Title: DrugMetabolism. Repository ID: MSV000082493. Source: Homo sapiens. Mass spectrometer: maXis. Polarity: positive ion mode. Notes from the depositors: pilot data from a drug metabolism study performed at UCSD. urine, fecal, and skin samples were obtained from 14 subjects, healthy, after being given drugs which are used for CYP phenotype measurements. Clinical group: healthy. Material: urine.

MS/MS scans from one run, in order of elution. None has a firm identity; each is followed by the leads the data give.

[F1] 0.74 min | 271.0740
picco 140.0133 int. 47; picco 141.0151 int. 5; picco 142.0080 int. 2;
picco 182.0257 int. 100 C8H8NO2S+ loss of C3H7NO2; picco 183.0286 int. 11; picco 208.0418 int. 38 C10H10NO2S+ loss of CH5NO2;
picco 209.0433 int. 7; picco 210.0412 int. 2; picco 225.0660 int. 22 C10H13N2O2S+ loss of CH2O2;
picco 226.0695 int. 3; picco 254.0470 int. 21 C11H12NO4S+ loss of NH3; picco 255.0497 int. 2;
picco 271.0749 int. 35 C11H15N2O4S+ (precursor)
Result: [M+H]+ of C11H14N2O4S, probably 3-(Cystein-S-yl)paracetamol, CC(=O)Nc1ccc(O)c(SCC(N)C(=O)O)c1. Class: Carboxylic acids and derivatives. (p = 0.76).
Chance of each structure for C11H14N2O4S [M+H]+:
  3-(Cystein-S-yl)paracetamol, CC(=O)Nc1ccc(O)c(SCC(N)C(=O)O)c1 (0.76)
  none of these (0.24)

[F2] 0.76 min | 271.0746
picco 139.9895 int. 4; picco 140.0128 int. 63; picco 142.0173 int. 5;
picco 143.0119 int. 4; picco 166.0288 int. 7; picco 167.0108 int. 3;
picco 182.0262 int. 100 C8H8NO2S+ loss of C3H7NO2; picco 183.0268 int. 23; picco 184.0239 int. 5;
picco 184.9626 int. 3; picco 208.0406 int. 43 C10H10NO2S+ loss of CH5NO2; picco 209.0432 int. 13;
picco 225.0685 int. 41 C10H13N2O2S+ loss of CH2O2; picco 235.2223 int. 4; picco 254.0059 int. 14;
picco 254.0491 int. 25 C11H12NO4S+ loss of NH3; picco 255.0509 int. 10; picco 271.0739 int. 92 C11H15N2O4S+ (precursor)
Result: [M+H]+ of C11H14N2O4S, probably 3-(Cystein-S-yl)paracetamol, CC(=O)Nc1ccc(O)c(SCC(N)C(=O)O)c1. Class: Carboxylic acids and derivatives. (p = 0.74).
Chance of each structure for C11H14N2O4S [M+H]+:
  3-(Cystein-S-yl)paracetamol, CC(=O)Nc1ccc(O)c(SCC(N)C(=O)O)c1 (0.74)
  none of these (0.26)

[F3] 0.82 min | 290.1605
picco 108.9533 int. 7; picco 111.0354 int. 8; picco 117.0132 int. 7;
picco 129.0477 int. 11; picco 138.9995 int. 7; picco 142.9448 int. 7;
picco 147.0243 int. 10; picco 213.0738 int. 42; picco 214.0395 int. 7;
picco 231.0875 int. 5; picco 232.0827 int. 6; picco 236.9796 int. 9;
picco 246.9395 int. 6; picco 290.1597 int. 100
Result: Ion formula C13H24NO6+; adduct and structure open. This scan alone may not settle the call.

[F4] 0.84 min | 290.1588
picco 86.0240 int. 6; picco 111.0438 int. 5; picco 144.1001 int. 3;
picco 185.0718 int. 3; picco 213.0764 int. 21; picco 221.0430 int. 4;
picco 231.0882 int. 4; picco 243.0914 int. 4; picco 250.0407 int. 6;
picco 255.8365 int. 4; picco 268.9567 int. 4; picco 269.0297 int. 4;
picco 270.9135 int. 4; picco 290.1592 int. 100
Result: Ion formula C13H24NO6+; adduct and structure open. This scan alone may not settle the call.

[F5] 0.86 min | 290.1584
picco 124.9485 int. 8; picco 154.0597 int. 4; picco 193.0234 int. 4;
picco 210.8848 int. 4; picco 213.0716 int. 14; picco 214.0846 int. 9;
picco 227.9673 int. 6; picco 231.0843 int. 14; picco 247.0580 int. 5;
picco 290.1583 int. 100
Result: Ion formula probably C13H24NO6+.

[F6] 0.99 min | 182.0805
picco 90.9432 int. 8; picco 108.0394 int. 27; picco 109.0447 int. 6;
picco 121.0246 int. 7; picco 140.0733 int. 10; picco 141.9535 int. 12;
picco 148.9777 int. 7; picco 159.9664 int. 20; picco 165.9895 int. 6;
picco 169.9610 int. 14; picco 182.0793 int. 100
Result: Ion formula C9H12NO3+; adduct and structure open. This scan alone may not settle the call.

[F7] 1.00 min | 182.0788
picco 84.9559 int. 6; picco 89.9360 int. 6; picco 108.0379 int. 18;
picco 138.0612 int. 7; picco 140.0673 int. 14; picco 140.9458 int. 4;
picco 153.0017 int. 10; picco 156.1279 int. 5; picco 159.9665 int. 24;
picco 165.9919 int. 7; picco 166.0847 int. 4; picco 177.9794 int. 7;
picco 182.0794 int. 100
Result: Ion formula probably C7H13NNaO3+. This ion alone may not settle the call.

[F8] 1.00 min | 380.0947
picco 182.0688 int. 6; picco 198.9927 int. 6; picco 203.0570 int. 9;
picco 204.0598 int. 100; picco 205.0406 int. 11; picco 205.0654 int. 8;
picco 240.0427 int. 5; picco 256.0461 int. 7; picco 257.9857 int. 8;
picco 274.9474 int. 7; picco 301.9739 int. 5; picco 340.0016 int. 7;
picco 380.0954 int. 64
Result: Mass differences fit C6H8O6 to 204.0598. Candidate ion formulas, none certain: C18H17ClF2N3O2+ 0.21; C17H17F2N3O3P+ 0.13.
